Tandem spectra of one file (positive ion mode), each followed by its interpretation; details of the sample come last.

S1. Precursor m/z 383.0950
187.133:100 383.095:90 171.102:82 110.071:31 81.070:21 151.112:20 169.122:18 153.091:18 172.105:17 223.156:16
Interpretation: Fragments with one fitting formula: 171.102 C9H15O3+, 169.122 C10H17O2+, 151.112 C10H15O+, 110.071 C5H8N3+, 81.070 C6H9+. Possible markers: 110.071 (histidine immonium). No formula scored well. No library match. Observed at 114 s.

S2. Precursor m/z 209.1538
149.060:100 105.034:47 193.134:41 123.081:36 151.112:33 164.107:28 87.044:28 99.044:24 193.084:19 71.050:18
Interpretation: Fragment formulas: 151.112 C10H15O+, 123.081 C8H11O+, 105.034 C7H5O+. Ion formula probably C13H21O2+. Observed at 112 s.
Possible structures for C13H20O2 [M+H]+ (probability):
CC(=O)C=CC12OC1(C)CCCC2(C)C 47%
hydroxy-beta-ionone, CC(=O)C=CC1=C(C)CC(O)CC1(C)C 3%
CC1=CC(=O)CC(C)(C)C1C=CC(C)O 3%
other 47%

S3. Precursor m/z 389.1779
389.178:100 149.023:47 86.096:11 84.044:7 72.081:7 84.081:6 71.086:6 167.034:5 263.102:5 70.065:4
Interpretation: Fragments with one fitting formula: 86.096 C5H12N+, 84.081 C5H10N+, 84.044 C4H6NO+, 72.081 C4H10N+, 71.086 C5H11+. Possible markers: 86.096 (leucine or isoleucine immonium). No formula scored well. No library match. Observed at 113 s.

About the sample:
Source: Homo sapiens
Instrument: Q Exactive
Study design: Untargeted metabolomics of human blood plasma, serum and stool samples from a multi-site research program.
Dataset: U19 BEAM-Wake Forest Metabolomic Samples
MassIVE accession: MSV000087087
